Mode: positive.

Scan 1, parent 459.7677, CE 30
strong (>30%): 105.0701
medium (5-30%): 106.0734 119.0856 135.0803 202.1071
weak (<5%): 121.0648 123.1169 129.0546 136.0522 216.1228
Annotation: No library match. No formula scored well. By mass alone: 135.0803 C9H11O+, 119.0856 C9H11+, 105.0701 C8H9+. The spectrum may be mixed. It comes off at 3.4 min.

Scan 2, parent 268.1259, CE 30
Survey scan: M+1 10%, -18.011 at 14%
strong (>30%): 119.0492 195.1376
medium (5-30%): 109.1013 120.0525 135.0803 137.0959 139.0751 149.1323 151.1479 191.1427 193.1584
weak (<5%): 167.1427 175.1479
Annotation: The ion is C14H19O5+. What was isolated is the M+1 isotope of that ion. It comes off at 3.4 min.

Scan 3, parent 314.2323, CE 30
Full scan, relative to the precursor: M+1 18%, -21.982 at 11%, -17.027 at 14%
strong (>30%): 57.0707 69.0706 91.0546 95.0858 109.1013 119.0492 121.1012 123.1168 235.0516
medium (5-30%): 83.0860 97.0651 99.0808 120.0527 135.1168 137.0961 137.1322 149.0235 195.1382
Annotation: Tentative composition C17H32NO4+. It comes off at 3.4 min.
Fragment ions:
195.1382 C12H19O2+ (C5H13NO2 lost)
137.1322 C10H17+ (C7H15NO4 lost)
137.0961 C9H13O+ (C8H19NO3 lost)
135.1168 C10H15+ (C7H17NO4 lost)
121.1012 C9H13+ (C8H19NO4 lost)
119.0492 C8H7O+ (C9H25NO3 lost)
109.1013 C8H13+
99.0808 C6H11O+
97.0651 C6H9O+
95.0858 C7H11+
91.0546 C7H7+
83.0860 C6H11+
69.0706 C5H9+
57.0707 C4H9+

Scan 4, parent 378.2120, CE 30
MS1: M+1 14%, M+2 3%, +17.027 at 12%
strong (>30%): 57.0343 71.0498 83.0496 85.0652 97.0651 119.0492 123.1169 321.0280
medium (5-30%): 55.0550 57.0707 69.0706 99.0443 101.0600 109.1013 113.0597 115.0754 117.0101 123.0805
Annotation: Tentative composition C17H32NO8+. It comes off at 3.4 min.
Fragment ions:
123.0805 C8H11O+
119.0492 C8H7O+
115.0754 C6H11O2+
113.0597 C6H9O2+
109.1013 C8H13+
101.0600 C5H9O2+
99.0443 C5H7O2+
97.0651 C6H9O+
85.0652 C5H9O+
83.0496 C5H7O+
71.0498 C4H7O+
69.0706 C5H9+
57.0707 C4H9+
57.0343 C3H5O+
55.0550 C4H7+

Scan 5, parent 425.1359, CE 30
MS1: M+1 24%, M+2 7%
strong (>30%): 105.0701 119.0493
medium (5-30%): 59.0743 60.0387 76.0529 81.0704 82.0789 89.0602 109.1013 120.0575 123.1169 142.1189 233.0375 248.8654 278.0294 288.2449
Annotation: [M+K]+ of C22H26O6; a weak lead is Cc1ccc(C2OC3COC(c4ccc(C)cc4)OC3C(C(O)CO)O2)cc1 or something close to it. Another ion of the same compound would help confirm this. It comes off at 3.4 min.
Fragment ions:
233.0375 C14H10KO+ (C8H16O5 lost)
120.0575 C8H8O+•
119.0493 C8H7O+
109.1013 C8H13+
105.0701 C8H9+
81.0704 C6H9+

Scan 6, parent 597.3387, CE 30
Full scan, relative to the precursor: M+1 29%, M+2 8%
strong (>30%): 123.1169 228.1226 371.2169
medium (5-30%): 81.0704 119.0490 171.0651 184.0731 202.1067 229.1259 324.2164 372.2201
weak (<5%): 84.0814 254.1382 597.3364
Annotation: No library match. No formula scored well. By mass alone: 81.0704 C6H9+. It comes off at 3.5 min.

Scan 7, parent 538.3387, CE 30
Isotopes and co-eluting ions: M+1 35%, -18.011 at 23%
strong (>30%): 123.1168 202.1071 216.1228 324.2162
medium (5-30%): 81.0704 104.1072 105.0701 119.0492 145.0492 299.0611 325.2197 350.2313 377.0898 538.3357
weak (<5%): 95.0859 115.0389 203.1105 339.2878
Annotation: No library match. No formula scored well. By mass alone: 105.0701 C8H9+, 104.1072 C5H14NO+, 81.0704 C6H9+. It comes off at 3.5 min.

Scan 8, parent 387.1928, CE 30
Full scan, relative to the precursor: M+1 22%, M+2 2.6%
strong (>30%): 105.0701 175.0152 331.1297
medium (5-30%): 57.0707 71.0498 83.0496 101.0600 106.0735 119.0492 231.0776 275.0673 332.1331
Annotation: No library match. No formula scored well. By mass alone: 105.0701 C8H9+, 101.0600 C5H9O2+, 83.0496 C5H7O+, 71.0498 C4H7O+. It comes off at 3.5 min.

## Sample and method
Species: Cricetulus griseus
MS platform: Thermo Q Exactive Orbitrap
This injection: extract: acidified chloroform/methanol (1:2); material: Golgi membrane from CHO cells; chromatography: Reversed phase; ACQUITY BEH C8 column (2.1 × 100 mm, 1.7 µm); Golgi membrane sample
Title: Analysis of short chain phosphatidylcholine (PC) on the Golgi membrane
